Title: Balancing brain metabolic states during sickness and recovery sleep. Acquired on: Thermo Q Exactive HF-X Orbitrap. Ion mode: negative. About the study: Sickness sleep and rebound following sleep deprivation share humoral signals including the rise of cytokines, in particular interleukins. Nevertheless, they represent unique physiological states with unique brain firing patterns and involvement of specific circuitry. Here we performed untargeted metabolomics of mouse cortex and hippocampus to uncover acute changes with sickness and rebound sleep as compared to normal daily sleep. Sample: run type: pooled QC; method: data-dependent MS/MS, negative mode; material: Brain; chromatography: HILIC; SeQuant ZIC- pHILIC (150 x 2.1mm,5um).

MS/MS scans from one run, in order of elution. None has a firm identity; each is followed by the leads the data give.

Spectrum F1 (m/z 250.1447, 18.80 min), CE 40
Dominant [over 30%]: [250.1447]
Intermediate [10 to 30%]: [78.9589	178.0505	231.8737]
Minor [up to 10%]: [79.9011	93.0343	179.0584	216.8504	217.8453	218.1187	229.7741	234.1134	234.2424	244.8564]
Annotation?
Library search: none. Formula: undetermined. Fragments with one fitting formula: 93.0343 C6H5O-. The spectrum may be mixed.

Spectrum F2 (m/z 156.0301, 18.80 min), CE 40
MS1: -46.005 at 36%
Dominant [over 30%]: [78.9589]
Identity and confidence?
Tentative composition C6H6NO4-. Another ion of the same compound would help confirm this. Some main peaks are unassigned, so the spectrum may be mixed.

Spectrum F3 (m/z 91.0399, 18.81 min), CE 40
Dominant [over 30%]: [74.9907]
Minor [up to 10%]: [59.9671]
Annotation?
Tentative composition C3H7O3-. This scan alone may not settle the call. Some main peaks are unassigned, so the spectrum may be mixed. The spectrum may be mixed.

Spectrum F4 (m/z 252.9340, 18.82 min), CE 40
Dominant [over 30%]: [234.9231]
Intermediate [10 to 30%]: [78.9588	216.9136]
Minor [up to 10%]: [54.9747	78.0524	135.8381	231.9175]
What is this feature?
Likely inorganic or metal-containing ion.

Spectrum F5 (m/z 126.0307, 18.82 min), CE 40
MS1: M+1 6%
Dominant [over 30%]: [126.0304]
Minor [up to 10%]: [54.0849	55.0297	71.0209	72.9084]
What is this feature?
Likely formula C4H5N3O2 ([M-H]-, ion C4H4N3O2-).

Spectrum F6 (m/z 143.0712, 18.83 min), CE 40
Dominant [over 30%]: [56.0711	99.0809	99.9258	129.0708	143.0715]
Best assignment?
Composition C7H11O3-; not identified further. The spectrum may be mixed.

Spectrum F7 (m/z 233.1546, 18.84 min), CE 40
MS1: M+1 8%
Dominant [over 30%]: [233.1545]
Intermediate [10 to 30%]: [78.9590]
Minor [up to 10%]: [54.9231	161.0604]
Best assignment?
Tentative composition C15H21O2-.

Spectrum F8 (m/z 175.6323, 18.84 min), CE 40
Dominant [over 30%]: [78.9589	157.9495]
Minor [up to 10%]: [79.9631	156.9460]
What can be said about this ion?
Likely inorganic or metal-containing ion. The spectrum may be mixed.
